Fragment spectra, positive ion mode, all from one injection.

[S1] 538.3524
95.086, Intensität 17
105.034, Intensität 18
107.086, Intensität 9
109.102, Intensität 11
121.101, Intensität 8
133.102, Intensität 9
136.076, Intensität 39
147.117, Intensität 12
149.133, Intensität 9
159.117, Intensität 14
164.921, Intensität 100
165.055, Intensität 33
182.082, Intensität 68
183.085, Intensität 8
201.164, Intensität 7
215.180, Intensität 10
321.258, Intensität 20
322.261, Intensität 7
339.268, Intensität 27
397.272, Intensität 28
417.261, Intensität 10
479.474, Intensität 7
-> Ion formula C33H48NO5+; adduct and structure open. (p = 0.94). tR 261 s.
Peaks: 339.268 C24H35O+; 321.258 C24H33+; 215.180 C16H23+; 201.164 C15H21+; 182.082 C9H12NO3+; 165.055 C9H9O3+; 159.117 C12H15+; 149.133 C11H17+; 147.117 C11H15+; 136.076 C8H10NO+; 133.102 C10H13+; 121.101 C9H13+; 109.102 C8H13+; 107.086 C8H11+; 105.034 C7H5O+; 95.086 C7H11+

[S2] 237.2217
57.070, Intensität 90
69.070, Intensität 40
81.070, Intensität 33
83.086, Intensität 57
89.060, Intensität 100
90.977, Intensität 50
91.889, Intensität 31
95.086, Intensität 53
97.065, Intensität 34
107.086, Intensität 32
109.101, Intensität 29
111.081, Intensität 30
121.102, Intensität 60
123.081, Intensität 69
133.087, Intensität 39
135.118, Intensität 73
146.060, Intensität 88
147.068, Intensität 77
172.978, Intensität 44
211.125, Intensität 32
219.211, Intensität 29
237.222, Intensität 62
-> Ion formula C16H29O+; adduct and structure open. (p = 0.99). tR 320 s.
Peaks: 237.222 precursor; 219.211 C16H27+ loss of H2O; 135.118 C10H15+; 123.081 C8H11O+; 121.102 C9H13+; 111.081 C7H11O+; 109.101 C8H13+; 107.086 C8H11+; 97.065 C6H9O+; 95.086 C7H11+; 83.086 C6H11+; 81.070 C6H9+; 69.070 C5H9+; 57.070 C4H9+

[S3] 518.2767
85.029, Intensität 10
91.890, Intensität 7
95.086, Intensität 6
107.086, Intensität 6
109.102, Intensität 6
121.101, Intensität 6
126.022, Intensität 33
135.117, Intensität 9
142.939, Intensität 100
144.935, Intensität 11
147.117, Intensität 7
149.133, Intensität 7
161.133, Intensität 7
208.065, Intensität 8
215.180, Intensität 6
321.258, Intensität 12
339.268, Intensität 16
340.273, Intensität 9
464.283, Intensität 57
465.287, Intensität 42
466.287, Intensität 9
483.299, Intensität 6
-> Low-mass fragments fit 161.133 C12H17+, 149.133 C11H17+, 147.117 C11H15+, 135.117 C10H15+, 121.101 C9H13+, 109.102 C8H13+, 107.086 C8H11+, 95.086 C7H11+, 85.029 C4H5O2+. tR 246 s.

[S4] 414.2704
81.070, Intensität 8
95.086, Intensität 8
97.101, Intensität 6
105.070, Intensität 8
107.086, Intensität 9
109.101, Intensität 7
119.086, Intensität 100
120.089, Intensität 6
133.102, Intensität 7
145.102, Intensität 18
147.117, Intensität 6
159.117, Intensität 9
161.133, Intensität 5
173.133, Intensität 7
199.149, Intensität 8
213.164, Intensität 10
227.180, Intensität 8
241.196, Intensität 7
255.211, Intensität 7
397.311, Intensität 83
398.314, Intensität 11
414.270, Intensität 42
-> Low-mass fragments fit 173.133 C13H17+, 161.133 C12H17+, 159.117 C12H15+, 147.117 C11H15+, 145.102 C11H13+, 133.102 C10H13+, 119.086 C9H11+, 109.101 C8H13+, 107.086 C8H11+, 105.070 C8H9+, 97.101 C7H13+, 95.086 C7H11+, 81.070 C6H9+. tR 299 s.

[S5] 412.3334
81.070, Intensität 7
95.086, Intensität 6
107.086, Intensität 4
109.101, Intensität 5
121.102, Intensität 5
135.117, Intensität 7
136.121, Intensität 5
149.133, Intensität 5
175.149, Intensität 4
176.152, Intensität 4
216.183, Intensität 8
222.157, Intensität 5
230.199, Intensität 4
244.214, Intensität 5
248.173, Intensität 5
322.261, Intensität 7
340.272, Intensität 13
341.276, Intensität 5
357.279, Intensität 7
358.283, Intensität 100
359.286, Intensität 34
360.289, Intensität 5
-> Low-mass fragments fit 135.117 C10H15+, 95.086 C7H11+, 81.070 C6H9+. tR 296 s.

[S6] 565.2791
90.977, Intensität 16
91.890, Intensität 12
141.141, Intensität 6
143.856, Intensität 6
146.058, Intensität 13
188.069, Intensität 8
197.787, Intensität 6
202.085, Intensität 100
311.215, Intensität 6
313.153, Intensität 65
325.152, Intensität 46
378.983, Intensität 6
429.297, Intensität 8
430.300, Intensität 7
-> Tentative formulas, best first: C27H42N4O7P+ 0.26. tR 344 s.

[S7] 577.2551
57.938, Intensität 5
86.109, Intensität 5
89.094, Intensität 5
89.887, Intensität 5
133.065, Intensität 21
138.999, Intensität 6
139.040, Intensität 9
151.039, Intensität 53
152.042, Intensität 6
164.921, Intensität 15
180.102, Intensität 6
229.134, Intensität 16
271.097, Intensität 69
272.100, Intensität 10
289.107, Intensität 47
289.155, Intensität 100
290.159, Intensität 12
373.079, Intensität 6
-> Low-mass fragments fit 139.040 C7H7O3+. Tentative formulas, best first: C32H37N2O8+ 0.16. tR 264 s.

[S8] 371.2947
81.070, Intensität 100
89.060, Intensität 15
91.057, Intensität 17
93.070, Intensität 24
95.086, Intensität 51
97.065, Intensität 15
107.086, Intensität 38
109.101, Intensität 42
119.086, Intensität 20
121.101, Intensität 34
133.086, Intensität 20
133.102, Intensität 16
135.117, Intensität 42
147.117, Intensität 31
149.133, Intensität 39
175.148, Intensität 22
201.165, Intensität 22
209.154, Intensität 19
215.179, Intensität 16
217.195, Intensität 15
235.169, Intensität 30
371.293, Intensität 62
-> Ion formula probably C25H39O2+. Likely class: Steroids and steroid derivatives. This scan alone may not settle the call. (p = 0.87). tR 347 s.
Candidates for C25H42O4 [M+H-2H2O]+, with the chance of each: 0.07 CC(CC(C)C1CCC2C3C(O)CC4CC(O)CCC4(C)C3CCC12C)C(=O)O; 0.04 Homochenodeoxycholic acid, CC(CCCC(=O)O)C1CCC2C3C(O)CC4CC(O)CCC4(C)C3CCC12C; 0.89 other
Peaks: 371.293 precursor; 235.169 C15H23O2+; 217.195 C16H25+; 209.154 C13H21O2+; 201.165 C15H21+; 175.148 C13H19+; 149.133 C11H17+; 147.117 C11H15+; 135.117 C10H15+; 133.102 C10H13+; 121.101 C9H13+; 119.086 C9H11+; 109.101 C8H13+; 107.086 C8H11+; 97.065 C6H9O+; 95.086 C7H11+; 93.070 C7H9+; 81.070 C6H9+

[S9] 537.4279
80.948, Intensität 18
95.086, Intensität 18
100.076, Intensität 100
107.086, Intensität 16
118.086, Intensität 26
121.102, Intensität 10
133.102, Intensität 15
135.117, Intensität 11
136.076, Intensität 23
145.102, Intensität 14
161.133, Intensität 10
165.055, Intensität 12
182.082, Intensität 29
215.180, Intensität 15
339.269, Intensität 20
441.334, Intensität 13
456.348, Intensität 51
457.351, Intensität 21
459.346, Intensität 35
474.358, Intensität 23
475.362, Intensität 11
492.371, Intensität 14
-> Losses from the precursor: C2H7N to 492.371. Low-mass fragments fit 161.133 C12H17+, 145.102 C11H13+, 136.076 C8H10NO+, 135.117 C10H15+, 133.102 C10H13+, 121.102 C9H13+, 118.086 C5H12NO2+, 107.086 C8H11+, 100.076 C5H10NO+, 95.086 C7H11+. Commonly read as 136.076 (tyrosine immonium), though other structures fit. Tentative formulas, best first: C31H57N2O5+ 0.41. tR 275 s.

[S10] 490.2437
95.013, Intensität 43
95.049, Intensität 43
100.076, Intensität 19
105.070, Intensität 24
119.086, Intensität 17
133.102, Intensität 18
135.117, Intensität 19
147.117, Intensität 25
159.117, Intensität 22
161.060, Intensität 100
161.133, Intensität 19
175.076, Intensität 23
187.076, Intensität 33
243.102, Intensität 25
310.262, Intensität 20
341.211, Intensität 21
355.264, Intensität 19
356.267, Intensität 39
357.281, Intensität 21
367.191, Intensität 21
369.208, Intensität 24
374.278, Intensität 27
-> Ion C26H36NO8+, likely [M+NH4]+ of C26H32O8; structure open. (p = 0.77). tR 247 s.
Candidates for C26H32O8 [M+NH4]+, with the chance of each: 0.22 CC1(C)OC2CC(=O)OCC23C1CC(O)C1(C)C3CCC2(C)C(c3ccoc3)OC(=O)C3OC321; 0.10 Obacunoic acid, CC(C)(O)C1CC(=O)C2(C)C(CCC3(C)C(c4ccoc4)OC(=O)C4OC432)C1(C)C=CC(=O)O; 0.68 other
Peaks: 369.208 C23H29O4+; 367.191 C23H27O4+; 355.264 C24H35O2+; 341.211 C22H29O3+; 243.102 C15H15O3+; 187.076 C12H11O2+; 175.076 C11H11O2+; 161.133 C12H17+; 161.060 C10H9O2+; 159.117 C12H15+; 147.117 C11H15+; 135.117 C10H15+; 133.102 C10H13+; 119.086 C9H11+; 105.070 C8H9+; 95.049 C6H7O+; 95.013 C5H3O2+

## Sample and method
Source: Homo sapiens
Instrument: Q Exactive
Study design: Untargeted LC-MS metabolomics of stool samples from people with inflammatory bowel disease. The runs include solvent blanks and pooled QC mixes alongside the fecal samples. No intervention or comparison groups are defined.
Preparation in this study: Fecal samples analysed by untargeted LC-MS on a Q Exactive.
This injection: material: feces; clinical group: inflammatory bowel disease
Title: IBD Stool Samples Metabolomics
Keywords: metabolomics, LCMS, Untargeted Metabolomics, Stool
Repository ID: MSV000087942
